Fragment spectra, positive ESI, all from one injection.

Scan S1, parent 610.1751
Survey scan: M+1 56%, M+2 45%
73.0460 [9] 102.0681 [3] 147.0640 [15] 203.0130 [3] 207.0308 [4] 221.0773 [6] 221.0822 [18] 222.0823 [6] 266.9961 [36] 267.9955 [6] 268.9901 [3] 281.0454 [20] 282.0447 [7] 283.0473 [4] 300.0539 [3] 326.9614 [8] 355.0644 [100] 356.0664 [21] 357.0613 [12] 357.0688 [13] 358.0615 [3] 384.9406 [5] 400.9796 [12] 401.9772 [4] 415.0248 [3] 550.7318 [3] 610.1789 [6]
Reads as siloxane background ion. (p = 0.95). RT 18.2 min. CE 15.

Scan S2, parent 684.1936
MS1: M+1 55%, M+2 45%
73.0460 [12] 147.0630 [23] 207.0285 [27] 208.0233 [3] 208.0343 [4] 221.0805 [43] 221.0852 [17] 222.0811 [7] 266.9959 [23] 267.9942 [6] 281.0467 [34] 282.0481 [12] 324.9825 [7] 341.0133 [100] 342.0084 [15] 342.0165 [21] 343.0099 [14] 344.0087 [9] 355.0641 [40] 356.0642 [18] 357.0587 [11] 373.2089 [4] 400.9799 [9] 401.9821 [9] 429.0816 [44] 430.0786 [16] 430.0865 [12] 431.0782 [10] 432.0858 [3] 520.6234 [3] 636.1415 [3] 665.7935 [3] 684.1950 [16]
Reads as siloxane background ion. This scan alone may not settle the call. (p = 0.85). RT 18.2 min. CE 15.

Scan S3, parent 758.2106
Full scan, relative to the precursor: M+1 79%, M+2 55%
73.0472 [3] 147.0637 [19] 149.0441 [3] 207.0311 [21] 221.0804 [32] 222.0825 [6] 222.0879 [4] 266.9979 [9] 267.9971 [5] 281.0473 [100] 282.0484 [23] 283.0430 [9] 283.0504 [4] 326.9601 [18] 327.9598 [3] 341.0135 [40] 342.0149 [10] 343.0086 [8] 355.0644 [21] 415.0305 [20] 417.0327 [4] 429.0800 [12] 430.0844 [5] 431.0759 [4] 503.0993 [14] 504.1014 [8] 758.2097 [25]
Reads as siloxane background ion. (p = 0.95). RT 18.2 min. CE 15.

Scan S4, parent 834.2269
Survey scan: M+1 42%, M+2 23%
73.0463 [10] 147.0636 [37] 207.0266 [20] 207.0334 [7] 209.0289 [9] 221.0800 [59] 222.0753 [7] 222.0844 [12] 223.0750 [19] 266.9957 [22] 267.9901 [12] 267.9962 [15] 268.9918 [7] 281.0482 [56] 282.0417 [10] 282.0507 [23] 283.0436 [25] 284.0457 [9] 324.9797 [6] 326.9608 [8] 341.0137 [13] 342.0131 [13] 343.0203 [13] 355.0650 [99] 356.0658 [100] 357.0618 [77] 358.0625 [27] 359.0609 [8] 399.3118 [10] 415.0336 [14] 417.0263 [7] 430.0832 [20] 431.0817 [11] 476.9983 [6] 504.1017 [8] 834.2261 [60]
Reads as siloxane background ion. This scan alone may not settle the call. (p = 0.92). RT 18.2 min. CE 15.

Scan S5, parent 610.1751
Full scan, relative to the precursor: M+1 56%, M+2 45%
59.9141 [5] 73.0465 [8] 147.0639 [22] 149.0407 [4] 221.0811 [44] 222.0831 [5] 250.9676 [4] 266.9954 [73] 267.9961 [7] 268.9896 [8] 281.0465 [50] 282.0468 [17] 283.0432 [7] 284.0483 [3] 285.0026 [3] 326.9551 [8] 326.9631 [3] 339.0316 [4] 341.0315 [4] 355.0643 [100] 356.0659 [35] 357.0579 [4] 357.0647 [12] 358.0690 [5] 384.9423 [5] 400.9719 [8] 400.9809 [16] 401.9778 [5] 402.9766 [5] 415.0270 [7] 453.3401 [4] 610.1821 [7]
Reads as siloxane background ion. (p = 0.95). RT 18.2 min. CE 15.

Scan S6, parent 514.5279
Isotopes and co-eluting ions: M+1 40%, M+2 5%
91.0519 [2][C7H7+] 139.1126 [1] 155.0857 [1] 175.0983 [1] 212.2385 [2][C14H30N+] 213.2403 [2] 226.2549 [3] 240.2633 [11] 240.2681 [11][C16H34N+] 241.2697 [5] 242.2687 [1] 256.1117 [1] 268.3042 [1] 290.1147 [1] 318.3152 [2][C22H40N+] 332.1358 [2] 353.9002 [1] 370.6932 [1] 422.4665 [36][C29H60N+] 423.4697 [17] 488.2081 [2] 514.5266 [100][C36H68N+ (precursor)]
Likely formula C36H68N ([M]+, ion C36H68N+). Class: Benzene and substituted derivatives. This scan alone may not settle the call. (p = 0.80). RT 18.2 min. CE 15.
Possible structures for C36H68N [M]+ (probability): benzyl-methyl-di(tetradecyl)azanium, CCCCCCCCCCCCCC[N+](C)(CCCCCCCCCCCCCC)Cc1ccccc1, p=30%; CCCCCCCCCCCCCCC[N+](C)(CCCCCCCCCCCCC)Cc1ccccc1 (in silico), p=4%; not listed, p=66%

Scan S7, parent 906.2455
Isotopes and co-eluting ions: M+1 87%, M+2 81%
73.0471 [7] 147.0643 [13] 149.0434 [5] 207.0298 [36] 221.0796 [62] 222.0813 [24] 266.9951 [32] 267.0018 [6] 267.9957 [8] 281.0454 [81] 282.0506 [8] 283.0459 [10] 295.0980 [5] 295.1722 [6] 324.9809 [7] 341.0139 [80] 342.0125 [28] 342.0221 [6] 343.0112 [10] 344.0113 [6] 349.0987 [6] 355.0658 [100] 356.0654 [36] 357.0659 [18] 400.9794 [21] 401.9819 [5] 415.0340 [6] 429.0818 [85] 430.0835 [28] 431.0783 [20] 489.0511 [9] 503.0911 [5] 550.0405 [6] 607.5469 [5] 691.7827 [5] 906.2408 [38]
Reads as siloxane background ion. This scan alone may not settle the call. (p = 0.93). RT 18.2 min. CE 15.

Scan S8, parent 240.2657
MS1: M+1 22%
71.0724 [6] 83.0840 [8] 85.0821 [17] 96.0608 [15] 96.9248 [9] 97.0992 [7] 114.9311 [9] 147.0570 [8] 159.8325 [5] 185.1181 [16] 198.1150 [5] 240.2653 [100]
Ion formula probably C16H34N+. Possibly formed in the source. RT 18.2 min. CE 15.

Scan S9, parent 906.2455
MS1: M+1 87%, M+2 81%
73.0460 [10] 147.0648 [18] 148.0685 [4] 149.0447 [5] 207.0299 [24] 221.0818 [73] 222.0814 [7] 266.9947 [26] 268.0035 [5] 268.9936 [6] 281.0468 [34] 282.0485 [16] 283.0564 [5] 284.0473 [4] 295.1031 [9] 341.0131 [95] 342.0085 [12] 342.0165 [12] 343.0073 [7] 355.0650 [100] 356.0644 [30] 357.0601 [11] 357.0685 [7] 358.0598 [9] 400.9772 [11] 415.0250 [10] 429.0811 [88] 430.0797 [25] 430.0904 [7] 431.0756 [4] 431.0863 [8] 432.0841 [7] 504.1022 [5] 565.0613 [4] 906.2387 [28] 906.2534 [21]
Reads as siloxane background ion. This scan alone may not settle the call. (p = 0.93). RT 18.2 min. CE 15.

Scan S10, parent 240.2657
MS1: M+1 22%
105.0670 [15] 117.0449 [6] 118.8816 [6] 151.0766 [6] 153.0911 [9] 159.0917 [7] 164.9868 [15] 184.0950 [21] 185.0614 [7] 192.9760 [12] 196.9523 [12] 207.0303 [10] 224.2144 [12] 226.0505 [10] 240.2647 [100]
The ion is C16H34N+. Possibly formed in the source. RT 18.3 min. CE 15.

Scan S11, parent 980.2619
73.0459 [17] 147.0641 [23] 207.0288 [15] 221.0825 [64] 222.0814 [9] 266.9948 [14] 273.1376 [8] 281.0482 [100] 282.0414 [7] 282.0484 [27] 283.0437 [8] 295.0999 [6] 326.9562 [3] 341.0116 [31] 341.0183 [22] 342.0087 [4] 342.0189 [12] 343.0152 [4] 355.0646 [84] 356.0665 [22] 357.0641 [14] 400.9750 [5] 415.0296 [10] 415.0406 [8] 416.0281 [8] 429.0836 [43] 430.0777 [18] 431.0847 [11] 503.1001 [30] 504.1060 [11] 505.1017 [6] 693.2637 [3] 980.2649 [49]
Reads as siloxane background ion. This scan alone may not settle the call. (p = 0.88). RT 18.3 min. CE 15.

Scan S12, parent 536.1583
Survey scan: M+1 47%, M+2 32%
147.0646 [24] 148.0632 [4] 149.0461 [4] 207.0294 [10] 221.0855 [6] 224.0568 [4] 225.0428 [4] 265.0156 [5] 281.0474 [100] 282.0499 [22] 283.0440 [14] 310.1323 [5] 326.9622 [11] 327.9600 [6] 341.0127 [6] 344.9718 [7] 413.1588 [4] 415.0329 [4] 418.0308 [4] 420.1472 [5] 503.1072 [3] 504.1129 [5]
Reads as siloxane background ion. (p = 0.95). RT 18.3 min. CE 15.

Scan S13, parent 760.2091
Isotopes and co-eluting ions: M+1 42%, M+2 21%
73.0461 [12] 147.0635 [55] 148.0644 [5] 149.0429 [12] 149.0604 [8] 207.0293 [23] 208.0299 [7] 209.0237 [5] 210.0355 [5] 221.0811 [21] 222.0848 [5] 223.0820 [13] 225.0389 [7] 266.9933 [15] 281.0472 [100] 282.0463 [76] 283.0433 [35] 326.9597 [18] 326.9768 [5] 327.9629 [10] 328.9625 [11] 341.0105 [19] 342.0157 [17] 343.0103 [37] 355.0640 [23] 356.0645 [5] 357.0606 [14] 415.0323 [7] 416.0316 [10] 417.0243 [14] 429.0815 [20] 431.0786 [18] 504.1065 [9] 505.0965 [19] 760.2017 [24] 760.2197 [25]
Reads as siloxane background ion. (p = 0.95). RT 18.3 min. CE 15.

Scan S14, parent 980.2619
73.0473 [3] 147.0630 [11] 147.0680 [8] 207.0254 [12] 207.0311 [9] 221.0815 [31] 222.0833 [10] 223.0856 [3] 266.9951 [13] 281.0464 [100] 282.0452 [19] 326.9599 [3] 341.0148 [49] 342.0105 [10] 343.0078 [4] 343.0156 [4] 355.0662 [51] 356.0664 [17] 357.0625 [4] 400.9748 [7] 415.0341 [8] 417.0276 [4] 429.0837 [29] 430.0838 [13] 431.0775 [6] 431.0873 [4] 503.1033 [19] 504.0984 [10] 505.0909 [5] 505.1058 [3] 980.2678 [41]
Reads as siloxane background ion. This scan alone may not settle the call. (p = 0.88). RT 18.3 min. CE 15.

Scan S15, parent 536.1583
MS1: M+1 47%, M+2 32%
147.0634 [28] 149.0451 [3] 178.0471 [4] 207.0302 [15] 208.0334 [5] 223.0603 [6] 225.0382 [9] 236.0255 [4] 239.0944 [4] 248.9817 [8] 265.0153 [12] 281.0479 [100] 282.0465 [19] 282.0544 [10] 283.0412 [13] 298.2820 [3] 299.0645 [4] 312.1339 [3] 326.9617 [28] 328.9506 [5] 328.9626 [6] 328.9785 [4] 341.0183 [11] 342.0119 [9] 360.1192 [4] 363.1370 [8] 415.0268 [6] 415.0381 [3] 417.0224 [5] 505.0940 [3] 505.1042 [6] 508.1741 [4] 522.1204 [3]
Reads as siloxane background ion. This scan alone may not settle the call. (p = 0.93). RT 18.3 min. CE 15.

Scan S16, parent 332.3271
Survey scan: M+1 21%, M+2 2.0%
91.0533 [19][C7H7+] 92.0570 [2] 240.2657 [51][C16H34N+] 241.2692 [8] 332.3268 [100][C23H42N+ (precursor)]
[M]+ of C23H42N; probably Benzyl-dimethyl-tetradecylammonium, CCCCCCCCCCCCCC[N+](C)(C)Cc1ccccc1 or a near isomer. Class: Benzene and substituted derivatives. This scan alone may not settle the call. (p = 0.89). RT 18.3 min. CE 15.
Possible structures for C23H42N [M]+ (probability): Benzyl-dimethyl-tetradecylammonium, CCCCCCCCCCCCCC[N+](C)(C)Cc1ccccc1, p=89%; not listed, p=11%

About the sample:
Acquired on: Waters SYNAPT G2-S
